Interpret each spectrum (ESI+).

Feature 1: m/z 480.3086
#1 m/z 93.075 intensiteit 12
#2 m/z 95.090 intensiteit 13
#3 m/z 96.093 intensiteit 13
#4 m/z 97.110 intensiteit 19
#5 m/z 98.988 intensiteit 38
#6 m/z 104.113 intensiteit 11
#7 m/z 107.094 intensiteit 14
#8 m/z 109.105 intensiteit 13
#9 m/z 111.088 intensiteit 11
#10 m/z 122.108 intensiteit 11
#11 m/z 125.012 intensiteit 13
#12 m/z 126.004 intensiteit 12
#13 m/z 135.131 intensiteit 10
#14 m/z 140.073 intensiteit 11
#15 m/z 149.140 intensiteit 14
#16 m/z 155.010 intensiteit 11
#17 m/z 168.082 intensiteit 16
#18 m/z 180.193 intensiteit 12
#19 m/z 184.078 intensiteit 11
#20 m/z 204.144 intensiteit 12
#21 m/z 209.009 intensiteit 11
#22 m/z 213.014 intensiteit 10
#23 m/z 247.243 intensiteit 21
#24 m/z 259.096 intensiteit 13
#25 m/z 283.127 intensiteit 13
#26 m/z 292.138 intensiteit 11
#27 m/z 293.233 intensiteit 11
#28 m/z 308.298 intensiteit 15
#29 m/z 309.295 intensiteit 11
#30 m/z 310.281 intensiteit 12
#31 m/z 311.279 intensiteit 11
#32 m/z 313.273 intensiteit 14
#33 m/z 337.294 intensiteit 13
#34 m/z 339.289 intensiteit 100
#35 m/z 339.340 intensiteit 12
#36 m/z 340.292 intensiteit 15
Ion formula probably C23H47NO7P+. RT = 6.9 min

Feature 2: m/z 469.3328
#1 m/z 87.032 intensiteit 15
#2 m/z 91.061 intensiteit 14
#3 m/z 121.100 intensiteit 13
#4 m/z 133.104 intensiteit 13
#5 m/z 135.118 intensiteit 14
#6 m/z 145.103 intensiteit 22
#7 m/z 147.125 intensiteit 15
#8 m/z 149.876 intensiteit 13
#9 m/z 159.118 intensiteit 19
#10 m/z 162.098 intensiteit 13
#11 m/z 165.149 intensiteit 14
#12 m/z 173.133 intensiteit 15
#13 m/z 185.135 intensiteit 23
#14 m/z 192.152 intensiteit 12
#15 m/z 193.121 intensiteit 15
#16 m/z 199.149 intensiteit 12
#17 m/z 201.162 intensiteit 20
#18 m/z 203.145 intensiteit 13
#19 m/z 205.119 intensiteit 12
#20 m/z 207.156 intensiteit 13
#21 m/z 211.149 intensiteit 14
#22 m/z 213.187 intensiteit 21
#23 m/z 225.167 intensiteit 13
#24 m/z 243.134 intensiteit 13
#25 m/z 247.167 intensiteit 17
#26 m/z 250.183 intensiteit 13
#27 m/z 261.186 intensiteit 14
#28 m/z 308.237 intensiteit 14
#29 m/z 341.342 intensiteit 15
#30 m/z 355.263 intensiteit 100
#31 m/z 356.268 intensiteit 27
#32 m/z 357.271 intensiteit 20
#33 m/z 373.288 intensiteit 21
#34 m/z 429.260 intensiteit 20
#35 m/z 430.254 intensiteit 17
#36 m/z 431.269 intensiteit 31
Small ions: 173.133 C13H17+, 159.118 C12H15+, 147.125 C5H15N4O+. No formula scored well. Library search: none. RT = 5.5 min

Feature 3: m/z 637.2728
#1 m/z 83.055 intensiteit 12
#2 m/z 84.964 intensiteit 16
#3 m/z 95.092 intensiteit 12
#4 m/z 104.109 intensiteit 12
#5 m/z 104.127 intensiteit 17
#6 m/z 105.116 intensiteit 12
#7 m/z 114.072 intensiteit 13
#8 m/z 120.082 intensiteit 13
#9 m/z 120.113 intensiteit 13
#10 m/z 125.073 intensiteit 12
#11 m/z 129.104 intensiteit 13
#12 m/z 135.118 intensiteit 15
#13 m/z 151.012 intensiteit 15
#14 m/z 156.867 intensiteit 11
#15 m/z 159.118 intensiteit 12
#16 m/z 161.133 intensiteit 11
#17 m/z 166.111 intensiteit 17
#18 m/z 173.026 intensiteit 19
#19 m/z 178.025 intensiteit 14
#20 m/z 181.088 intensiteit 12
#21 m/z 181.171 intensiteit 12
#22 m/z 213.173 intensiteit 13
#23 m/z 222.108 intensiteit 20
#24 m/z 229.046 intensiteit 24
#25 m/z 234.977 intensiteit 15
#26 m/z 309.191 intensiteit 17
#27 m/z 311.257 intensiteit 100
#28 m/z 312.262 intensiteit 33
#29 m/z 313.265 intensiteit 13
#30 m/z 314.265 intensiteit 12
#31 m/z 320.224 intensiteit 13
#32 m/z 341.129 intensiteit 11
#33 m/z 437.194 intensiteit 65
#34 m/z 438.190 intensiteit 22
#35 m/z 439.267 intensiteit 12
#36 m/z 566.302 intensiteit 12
Small ions: 161.133 C12H17+, 159.118 C12H15+, 135.118 C10H15+, 120.113 C4H14N3O+. No formula scored well. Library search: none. RT = 6.2 min

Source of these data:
Organism: Mus musculus
MS platform: maXis
Sex: female
Genotype: specific pathogen free
Extract: methanol-water (1:1)
Method: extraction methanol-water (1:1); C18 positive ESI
Health: healthy
Data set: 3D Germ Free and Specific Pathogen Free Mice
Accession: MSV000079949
